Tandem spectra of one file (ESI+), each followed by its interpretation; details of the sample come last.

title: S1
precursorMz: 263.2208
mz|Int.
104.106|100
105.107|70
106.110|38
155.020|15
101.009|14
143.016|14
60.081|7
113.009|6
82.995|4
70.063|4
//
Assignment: Small ions: 60.081 C3H10N+. No formula scored well. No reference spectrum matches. Eluted at 256 s.

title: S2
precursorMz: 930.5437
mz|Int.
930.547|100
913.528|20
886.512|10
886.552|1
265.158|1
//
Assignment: Ion formula C40H84NO22+; adduct and structure open. This ion alone may not settle the call. Eluted at 257 s.

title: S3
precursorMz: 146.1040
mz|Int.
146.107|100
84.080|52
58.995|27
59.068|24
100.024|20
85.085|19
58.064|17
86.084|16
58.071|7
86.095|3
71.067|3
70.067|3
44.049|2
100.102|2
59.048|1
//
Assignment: Mass differences fit C2H4O2 to 86.084. Small ions: 86.095 C5H12N+, 84.080 C5H10N+. Possible markers: 84.080 (lysine or pipecolate immonium). No formula scored well. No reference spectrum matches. Eluted at 257 s.

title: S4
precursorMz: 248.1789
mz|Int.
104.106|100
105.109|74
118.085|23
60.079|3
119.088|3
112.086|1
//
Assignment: Small ions: 104.106 C5H14NO+. Possible markers: 104.106 (choline). No formula scored well. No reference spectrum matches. Eluted at 257 s.

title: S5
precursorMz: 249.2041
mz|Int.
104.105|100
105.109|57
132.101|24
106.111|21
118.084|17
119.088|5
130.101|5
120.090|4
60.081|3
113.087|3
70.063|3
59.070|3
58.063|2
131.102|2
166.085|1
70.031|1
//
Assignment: No formula scored well. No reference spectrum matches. Eluted at 257 s.

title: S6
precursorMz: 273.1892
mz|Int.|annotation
144.101|100|C7H14NO2+
130.096|15|C5H12N3O+
112.086|14|C5H10N3+
70.064|11|C4H8N+
156.042|7|
//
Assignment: Ion formula probably C12H25N4O3+. Estimated probability 0.51. Eluted at 258 s.

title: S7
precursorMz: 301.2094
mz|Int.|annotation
158.116|100|C8H16NO2+
144.100|35|C7H14NO2+
184.053|10|
170.049|6|
158.046|6|
182.056|6|
56.965|1|
267.006|1|
112.055|1|
//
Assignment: Ion formula probably C15H29N2O4+. Estimated probability 0.51. Eluted at 258 s.

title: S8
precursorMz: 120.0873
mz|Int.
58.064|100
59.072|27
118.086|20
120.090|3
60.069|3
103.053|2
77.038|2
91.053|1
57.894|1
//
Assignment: Small ions: 58.064 C3H8N+. No formula scored well. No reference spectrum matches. Eluted at 259 s.

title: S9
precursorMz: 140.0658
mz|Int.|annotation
96.077|100|C4H11NNa+ loss of CO2
86.096|87|
69.070|64|C5H9+ loss of H2NNaO2
98.975|62|
81.055|31|
54.984|31|
71.953|13|
56.050|10|C3H6N+ loss of C2H5NaO2
57.056|10|
80.992|8|
58.065|7|C3H8N+ loss of C2H3NaO2
53.001|6|
56.963|3|
55.055|3|
44.048|3|
59.070|2|
//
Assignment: Ion formula probably C5H11NNaO2+. Possibly formed in the source. Estimated probability 0.87. Eluted at 259 s.

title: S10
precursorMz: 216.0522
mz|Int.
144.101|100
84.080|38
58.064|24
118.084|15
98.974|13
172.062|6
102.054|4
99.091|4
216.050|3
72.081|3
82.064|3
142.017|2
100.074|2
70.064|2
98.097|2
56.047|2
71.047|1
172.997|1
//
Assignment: Small ions: 118.084 C5H12NO2+, 84.080 C5H10N+, 58.064 C3H8N+. Possible markers: 84.080 (lysine or pipecolate immonium). No formula scored well. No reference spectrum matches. Eluted at 259 s.

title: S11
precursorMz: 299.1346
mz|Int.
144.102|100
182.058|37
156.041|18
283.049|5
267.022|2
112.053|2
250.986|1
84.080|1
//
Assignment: Candidate ion formulas, none certain: C10H24N2O6P+ (83% of fragment height). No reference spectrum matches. Eluted at 259 s.

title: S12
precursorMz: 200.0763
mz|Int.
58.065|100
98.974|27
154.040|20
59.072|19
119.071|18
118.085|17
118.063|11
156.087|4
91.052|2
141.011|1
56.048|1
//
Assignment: Small ions: 118.085 C5H12NO2+. Candidate ion formulas, none certain: C5H14NO7+ (66% of fragment height). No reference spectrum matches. Eluted at 259 s.

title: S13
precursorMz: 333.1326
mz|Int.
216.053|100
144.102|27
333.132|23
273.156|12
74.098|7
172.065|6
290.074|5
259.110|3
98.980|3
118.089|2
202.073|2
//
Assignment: Candidate ion formulas, none certain: C17H22N2O3P+ (80% of fragment height). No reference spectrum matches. Eluted at 259 s.

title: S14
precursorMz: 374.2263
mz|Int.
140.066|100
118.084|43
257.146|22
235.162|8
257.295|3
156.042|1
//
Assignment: Small ions: 118.084 C5H12NO2+. Candidate ion formulas, none certain: C17H32N3O6+ (94% of fragment height). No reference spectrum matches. Eluted at 259 s.

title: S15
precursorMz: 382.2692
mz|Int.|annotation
144.100|100|C7H14NO2+
266.286|55|
118.086|42|C5H12NO2+
284.290|39|C18H38NO+ loss of H3PO4
262.250|27|
266.271|21|
83.065|6|
261.176|3|
132.104|2|
95.086|2|
//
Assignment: Likely the lipid SPBP 18:0;O2 (C18H40NO5P, [M+H]+). Estimated probability 0.73. Eluted at 260 s.

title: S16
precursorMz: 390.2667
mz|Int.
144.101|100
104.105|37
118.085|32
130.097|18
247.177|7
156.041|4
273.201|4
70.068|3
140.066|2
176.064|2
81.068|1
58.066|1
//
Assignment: Small ions: 118.085 C5H12NO2+, 104.105 C5H14NO+. Possible markers: 104.105 (choline). Candidate ion formulas, none certain: C20H40NO4S+ (96% of fragment height). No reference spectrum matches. Eluted at 261 s.

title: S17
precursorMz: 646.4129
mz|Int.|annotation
399.327|100|
381.314|77|
575.351|72|C33H51O8+ loss of H9NO3
417.334|53|C27H45O3+
557.355|39|
593.366|33|C33H53O9+ loss of 2 H2O + NH3
575.378|20|C30H55O10+ loss of C3H5NO
363.310|17|C20H43O5+
441.195|13|
539.345|10|C26H51O11+
235.140|9|
593.384|9|C30H57O11+ loss of C3H3N
379.299|9|C20H43O6+
127.110|5|C8H15O+
265.157|5|C19H21O+
646.410|4|C33H60NO11+ (precursor)
587.235|4|
177.041|2|
//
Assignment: Ion formula probably C33H60NO11+. Estimated probability 0.56. Eluted at 261 s.

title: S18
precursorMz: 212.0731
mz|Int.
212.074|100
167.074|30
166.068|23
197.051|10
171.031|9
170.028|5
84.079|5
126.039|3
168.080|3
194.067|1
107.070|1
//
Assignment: Mass differences fit C3H6 to 170.028, CH2O2 to 166.068. Candidate ion formulas, none certain: C10H14NO2S+ (67% of fragment height). Top candidate: [M+H]+ of C10H13NO2S. Under C10H14NO2S+: fragment formulas: 170.028 C7H8NO2S+, 166.068 C9H12NS+, 84.079 C5H10N+. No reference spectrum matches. Eluted at 262 s.

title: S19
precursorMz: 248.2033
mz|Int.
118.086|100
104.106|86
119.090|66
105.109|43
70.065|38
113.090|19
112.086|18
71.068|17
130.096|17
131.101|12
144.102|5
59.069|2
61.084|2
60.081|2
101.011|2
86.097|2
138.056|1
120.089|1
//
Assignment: Small ions: 104.106 C5H14NO+, 70.065 C4H8N+. Possible markers: 104.106 (choline), 70.065 (proline immonium). No formula scored well. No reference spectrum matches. Eluted at 263 s.

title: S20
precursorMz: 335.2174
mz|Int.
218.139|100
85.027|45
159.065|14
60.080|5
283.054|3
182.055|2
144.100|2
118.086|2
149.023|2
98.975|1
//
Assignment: Small ions: 60.080 C3H10N+. Candidate ion formulas, none certain: C15H31N2O6+ (92% of fragment height). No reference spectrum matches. Eluted at 263 s.

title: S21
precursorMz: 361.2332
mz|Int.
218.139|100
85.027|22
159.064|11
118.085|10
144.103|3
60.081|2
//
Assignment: Small ions: 118.085 C5H12NO2+. Candidate ion formulas, none certain: C17H33N2O6+ (100% of fragment height). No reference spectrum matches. Eluted at 263 s.

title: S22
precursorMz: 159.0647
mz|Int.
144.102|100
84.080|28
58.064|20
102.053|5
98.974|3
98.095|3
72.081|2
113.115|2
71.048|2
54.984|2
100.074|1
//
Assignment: No formula scored well. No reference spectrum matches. Eluted at 263 s.

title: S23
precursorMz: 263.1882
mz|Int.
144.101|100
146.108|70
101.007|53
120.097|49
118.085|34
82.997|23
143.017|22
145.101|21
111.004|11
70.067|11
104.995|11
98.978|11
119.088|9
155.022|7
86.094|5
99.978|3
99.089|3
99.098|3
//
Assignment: Small ions: 70.067 C4H8N+. No formula scored well. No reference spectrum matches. Eluted at 263 s.

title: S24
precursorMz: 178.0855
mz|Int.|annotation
178.086|100|C10H12NO2+ (precursor)
119.089|15|
132.044|12|C8H6NO+ loss of C2H6O
118.085|9|
132.081|5|C9H10N+ loss of CH2O2
77.039|4|C6H5+
150.055|4|C8H8NO2+ loss of C2H4
60.055|4|
70.028|4|C3H4NO+
134.097|4|C9H12N+ loss of CO2
59.067|3|
150.086|3|
120.086|2|
106.063|2|C7H8N+ loss of C3H4O2
120.093|1|
//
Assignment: Ion formula C10H12NO2+; adduct and structure open. Estimated probability 0.97. Eluted at 264 s.

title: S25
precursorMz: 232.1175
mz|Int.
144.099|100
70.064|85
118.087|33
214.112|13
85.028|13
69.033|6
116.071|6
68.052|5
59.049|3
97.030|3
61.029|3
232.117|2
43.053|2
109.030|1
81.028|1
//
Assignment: Mass differences fit C6H10O5 to 70.064. Small ions: 118.087 C5H12NO2+, 116.071 C5H10NO2+, 70.064 C4H8N+. Possible markers: 70.064 (proline immonium). No formula scored well. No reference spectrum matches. Eluted at 264 s.

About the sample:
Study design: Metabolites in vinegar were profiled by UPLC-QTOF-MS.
Preparation in this study: UPLC-QTOF-MS of vinegar, positive mode.
Sample: run type: pooled QC; method: positive mode UPLC-QTOF
Study: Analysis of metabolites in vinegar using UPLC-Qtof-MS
